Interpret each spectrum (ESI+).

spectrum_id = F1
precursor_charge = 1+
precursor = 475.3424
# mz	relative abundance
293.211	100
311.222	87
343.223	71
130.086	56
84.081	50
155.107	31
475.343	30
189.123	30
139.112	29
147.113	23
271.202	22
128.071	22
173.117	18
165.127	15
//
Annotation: Fragments with one fitting formula: 173.117 C9H17O3+, 165.127 C11H17O+, 155.107 C9H15O2+, 147.113 C6H15N2O2+, 139.112 C9H15O+, 130.086 C6H12NO2+, 128.071 C6H10NO2+, 84.081 C5H10N+. Commonly read as 84.081 (lysine or pipecolate immonium), though other structures fit. Retention time: 152 s.

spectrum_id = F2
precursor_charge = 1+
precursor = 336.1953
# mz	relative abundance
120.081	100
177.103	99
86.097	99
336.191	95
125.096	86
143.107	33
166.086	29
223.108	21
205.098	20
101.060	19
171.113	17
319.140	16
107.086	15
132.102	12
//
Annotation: Fragments with one fitting formula: 171.113 C8H15N2O2+, 166.086 C9H12NO2+, 143.107 C8H15O2+, 132.102 C6H14NO2+, 125.096 C8H13O+, 120.081 C8H10N+, 107.086 C8H11+, 101.060 C5H9O2+, 86.097 C5H12N+. Commonly read as 120.081 (phenylalanine immonium), 86.097 (leucine or isoleucine immonium), though other structures fit. Ranked ion formulas (unconfirmed): C14H30N3O4S+ (84% of fragment height). Retention time: 134 s.

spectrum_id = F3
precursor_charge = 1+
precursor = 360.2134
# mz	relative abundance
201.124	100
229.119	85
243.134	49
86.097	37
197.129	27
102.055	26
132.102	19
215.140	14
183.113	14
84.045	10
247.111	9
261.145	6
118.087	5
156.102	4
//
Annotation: Tentatively Leu-Glu-Val, CC(C)CC(N)C(=O)NC(CCC(=O)O)C(=O)NC(C(=O)O)C(C)C or a related isomer (C16H29N3O6, [M+H]+). Retention time: 127 s.
Peak assignments: 84.045: C4H6NO+; 86.097: C5H12N+; 102.055: C4H8NO2+; 118.087: C5H12NO2+; 132.102: C6H14NO2+; 156.102: C8H14NO2+; 183.113: C9H15N2O2+; 197.129: C10H17N2O2+; 201.124: C9H17N2O3+; 215.140: C10H19N2O3+; 229.119: C10H17N2O4+; 243.134: C11H19N2O4+; 261.145: C11H21N2O5+

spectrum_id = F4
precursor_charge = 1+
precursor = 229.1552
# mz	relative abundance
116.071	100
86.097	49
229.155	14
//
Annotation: Tentatively H-Ile-Pro-OH, CCC(C)C(N)C(=O)N1CCCC1C(=O)O or a related isomer (C11H20N2O3, [M+H]+). Retention time: 106 s.
Peak assignments: 86.097: C5H12N+; 116.071: C5H10NO2+; 229.155: precursor
Chance of each structure for C11H20N2O3 [M+H]+: H-Ile-Pro-OH, CCC(C)C(N)C(=O)N1CCCC1C(=O)O: 0.37; Leucylproline, CC(C)CC(N)C(=O)N1CCCC1C(=O)O: 0.16; something else: 0.47

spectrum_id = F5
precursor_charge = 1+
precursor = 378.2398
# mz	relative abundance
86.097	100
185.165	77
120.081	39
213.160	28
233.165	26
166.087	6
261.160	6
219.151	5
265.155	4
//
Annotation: Tentatively Ile-Val-Phe, CCC(C)C(N)C(=O)NC(C(=O)NC(Cc1ccccc1)C(=O)O)C(C)C or a related isomer (C20H31N3O4, [M+H]+). Likely class: Polypeptides. Retention time: 140 s.
Peak assignments: 86.097: C5H12N+; 120.081: C8H10N+; 166.087: C9H12NO2+; 185.165: C10H21N2O+; 213.160: C11H21N2O2+; 233.165: C14H21N2O+; 261.160: C15H21N2O2+; 265.155: C14H21N2O3+
Chance of each structure for C20H31N3O4 [M+H]+: Ile-Val-Phe, CCC(C)C(N)C(=O)NC(C(=O)NC(Cc1ccccc1)C(=O)O)C(C)C: 0.13; Leu-Val-Phe, CC(C)CC(N)C(=O)NC(C(=O)NC(Cc1ccccc1)C(=O)O)C(C)C: 0.10; Val-Leu-Phe, CC(C)CC(NC(=O)C(N)C(C)C)C(=O)NC(Cc1ccccc1)C(=O)O: 0.07; Val-Ile-Phe, CCC(C)C(NC(=O)C(N)C(C)C)C(=O)NC(Cc1ccccc1)C(=O)O: 0.06; something else: 0.64

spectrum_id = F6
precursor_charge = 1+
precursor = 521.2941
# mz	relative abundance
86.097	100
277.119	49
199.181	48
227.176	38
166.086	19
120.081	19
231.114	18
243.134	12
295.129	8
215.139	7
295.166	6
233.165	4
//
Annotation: Fragments with one fitting formula: 120.081 C8H10N+, 86.097 C5H12N+. Commonly read as 120.081 (phenylalanine immonium), 86.097 (leucine or isoleucine immonium), though other structures fit. Retention time: 149 s.

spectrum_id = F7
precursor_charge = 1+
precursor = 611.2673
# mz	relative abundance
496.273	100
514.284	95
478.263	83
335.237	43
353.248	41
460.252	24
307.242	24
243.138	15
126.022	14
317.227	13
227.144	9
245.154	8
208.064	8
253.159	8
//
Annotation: Ion C26H47N2O10S2+, likely [M+NH4]+ of C26H43NO10S2; structure open. Retention time: 152 s.
Peak assignments: 126.022: C2H8NO3S+; 208.064: C7H14NO4S+; 227.144: C16H19O+; 243.138: C16H19O2+; 245.154: C16H21O2+; 514.284: C26H44NO7S+
Chance of each structure for C26H43NO10S2 [M+NH4]+: CC(CCC(=O)NCCS(=O)(=O)O)C1CCC2C3C(O)CC4CC(OS(=O)(=O)O)CCC4(C)C3CC(=O)C12C (in silico): 0.16; CC(CCC(=O)NCCS(=O)(=O)O)C1CCC2C3C(OS(=O)(=O)O)CC4CC(O)CCC4(C)C3CC(=O)C12C (in silico): 0.03; something else: 0.81

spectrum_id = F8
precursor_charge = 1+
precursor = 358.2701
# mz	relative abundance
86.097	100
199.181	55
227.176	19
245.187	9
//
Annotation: Ion C18H36N3O4+, likely [M+H]+ of C18H35N3O4; structure open. Retention time: 140 s.
Peak assignments: 86.097: C5H12N+; 199.181: C11H23N2O+; 227.176: C12H23N2O2+; 245.187: C12H25N2O3+
Chance of each structure for C18H35N3O4 [M+H]+: Leu-leu-leu, CC(C)CC(N)C(=O)NC(CC(C)C)C(=O)NC(CC(C)C)C(=O)O: 0.15; Ile-Ile-Ile, CCC(C)C(N)C(=O)NC(C(=O)NC(C(=O)O)C(C)CC)C(C)CC: 0.04; something else: 0.81

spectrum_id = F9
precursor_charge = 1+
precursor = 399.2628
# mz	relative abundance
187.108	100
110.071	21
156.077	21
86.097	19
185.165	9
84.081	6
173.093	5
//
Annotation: Ion C19H35N4O5+, likely [M+H]+ of C19H34N4O5; structure open. Likely class: Polypeptides. Retention time: 123 s.
Peak assignments: 84.081: C5H10N+; 86.097: C5H12N+; 110.071: C5H8N3+; 156.077: C6H10N3O2+; 173.093: C7H13N2O3+; 185.165: C10H21N2O+; 187.108: C8H15N2O3+
Chance of each structure for C19H34N4O5 [M+H]+: CCC(C)C(NC(=O)C(N)C(C)C)C(=O)N1CCCC1C(=O)NC(C)C(=O)O (in silico): 0.07; CC(C)CC(N)C(=O)NC(C(=O)N1CCCC1C(=O)NC(C)C(=O)O)C(C)C (in silico): 0.05; CCC(C)C(N)C(=O)NC(C(=O)N1CCCC1C(=O)NC(C)C(=O)O)C(C)C (in silico): 0.03; CC(C)CC(NC(=O)C(N)C(C)C)C(=O)N1CCCC1C(=O)NC(C)C(=O)O (in silico): 0.03; something else: 0.82

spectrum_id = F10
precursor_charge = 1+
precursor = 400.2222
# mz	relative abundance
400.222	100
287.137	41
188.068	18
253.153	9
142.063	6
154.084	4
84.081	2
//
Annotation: Ion C20H31N3NaO4+, likely [M+Na]+ of C20H31N3O4; structure open. This scan alone may not settle the call. Retention time: 144 s.
Peak assignments: 84.081: C5H10N+; 142.063: C8H9NNa+; 154.084: C6H13NNaO2+; 188.068: C9H11NNaO2+; 253.153: C11H22N2NaO3+; 287.137: C14H20N2NaO3+; 400.222: precursor

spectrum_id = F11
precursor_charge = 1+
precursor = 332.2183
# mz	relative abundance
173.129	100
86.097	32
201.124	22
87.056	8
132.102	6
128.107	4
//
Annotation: Tentatively Ser-Ile-Leu, CCC(C)C(NC(=O)C(N)CO)C(=O)NC(CC(C)C)C(=O)O or a related isomer (C15H29N3O5, [M+H]+). Likely class: Carboxylic acids and derivatives. Retention time: 131 s.
Peak assignments: 86.097: C5H12N+; 87.056: C3H7N2O+; 128.107: C7H14NO+; 132.102: C6H14NO2+; 173.129: C8H17N2O2+; 201.124: C9H17N2O3+
Chance of each structure for C15H29N3O5 [M+H]+: Ser-Ile-Ile, CCC(C)C(NC(=O)C(NC(=O)C(N)CO)C(C)CC)C(=O)O: 0.16; Ser-Ile-Leu, CCC(C)C(NC(=O)C(N)CO)C(=O)NC(CC(C)C)C(=O)O: 0.10; Ser-Leu-Leu, CC(C)CC(NC(=O)C(CC(C)C)NC(=O)C(N)CO)C(=O)O: 0.04; Ser-Leu-Ile, CCC(C)C(NC(=O)C(CC(C)C)NC(=O)C(N)CO)C(=O)O: 0.04; something else: 0.66

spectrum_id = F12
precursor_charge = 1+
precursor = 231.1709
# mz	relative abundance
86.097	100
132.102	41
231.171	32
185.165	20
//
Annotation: Ion C11H23N2O3+, likely [M+H]+ of C11H22N2O3; structure open. Likely class: Carboxylic acids and derivatives. Retention time: 89 s.
Peak assignments: 86.097: C5H12N+; 132.102: C6H14NO2+; 185.165: C10H21N2O+; 231.171: precursor
Chance of each structure for C11H22N2O3 [M+H]+: 2-(3-isobutylureido)-3-methylpentanoic acid, CCC(C)C(NC(=O)NCC(C)C)C(=O)O: 0.06; Valylleucine, CC(C)CC(NC(=O)C(N)C(C)C)C(=O)O: 0.04; 2-(5-aminopentanoylamino)-4-methylpentanoic acid, CC(C)CC(NC(=O)CCCCN)C(=O)O: 0.03; 4-methyl-2-(2-methylpropylcarbamoylamino)pentanoic acid, CC(C)CNC(=O)NC(CC(C)C)C(=O)O: 0.03; something else: 0.84

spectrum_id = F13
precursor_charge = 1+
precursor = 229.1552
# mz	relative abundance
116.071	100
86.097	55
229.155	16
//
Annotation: Tentatively H-Ile-Pro-OH, CCC(C)C(N)C(=O)N1CCCC1C(=O)O or a related isomer (C11H20N2O3, [M+H]+). Likely class: Carboxylic acids and derivatives. Retention time: 111 s.
Peak assignments: 86.097: C5H12N+; 116.071: C5H10NO2+; 229.155: precursor
Chance of each structure for C11H20N2O3 [M+H]+: H-Ile-Pro-OH, CCC(C)C(N)C(=O)N1CCCC1C(=O)O: 0.43; Leucylproline, CC(C)CC(N)C(=O)N1CCCC1C(=O)O: 0.16; something else: 0.41

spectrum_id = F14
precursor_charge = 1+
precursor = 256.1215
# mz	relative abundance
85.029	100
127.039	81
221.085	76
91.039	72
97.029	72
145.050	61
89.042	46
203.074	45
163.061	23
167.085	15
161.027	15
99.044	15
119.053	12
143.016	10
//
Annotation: Tentatively IPTG, CC(C)SC1OC(CO)C(O)C(O)C1O (C9H18O5S, [M+NH4]+). Retention time: 56 s.
Peak assignments: 85.029: C4H5O2+; 89.042: C4H9S+; 91.039: C3H7O3+; 97.029: C5H5O2+; 99.044: C5H7O2+; 119.053: C5H11OS+; 127.039: C6H7O3+; 143.016: C6H7O2S+; 145.050: C6H9O4+; 161.027: C6H9O3S+; 163.061: C6H11O5+; 203.074: C9H15O3S+; 221.085: C9H17O4S+
Chance of each structure for C9H18O5S [M+NH4]+: IPTG, CC(C)SC1OC(CO)C(O)C(O)C1O: 0.59; 2-(hydroxymethyl)-6-propylsulfanyloxane-3,4,5-triol, CCCSC1OC(CO)C(O)C(O)C1O: 0.11; CC(C)SC1OC(C(O)CO)C(O)C1O: 0.04; CCCSC1OC(C(O)CO)C(O)C1O: 0.03; something else: 0.23

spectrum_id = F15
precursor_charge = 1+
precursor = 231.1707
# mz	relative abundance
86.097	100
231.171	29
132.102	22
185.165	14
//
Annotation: Tentatively H-Ile-Val-OH, CCC(C)C(N)C(=O)NC(C(=O)O)C(C)C or a related isomer (C11H22N2O3, [M+H]+). Likely class: Carboxylic acids and derivatives. Retention time: 99 s.
Peak assignments: 86.097: C5H12N+; 132.102: C6H14NO2+; 185.165: C10H21N2O+; 231.171: precursor
Chance of each structure for C11H22N2O3 [M+H]+: H-Ile-Val-OH, CCC(C)C(N)C(=O)NC(C(=O)O)C(C)C: 0.50; Leucylvaline, CC(C)CC(N)C(=O)NC(C(=O)O)C(C)C: 0.06; something else: 0.44

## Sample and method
Source: Mus musculus
Instrument: Q Exactive
Preparation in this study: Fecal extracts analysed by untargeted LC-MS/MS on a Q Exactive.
Sample: treatment: BSH inactive (BSH-); medium: normal chow diet; material: feces
Study: BSH diet mouse fecal QE
Repository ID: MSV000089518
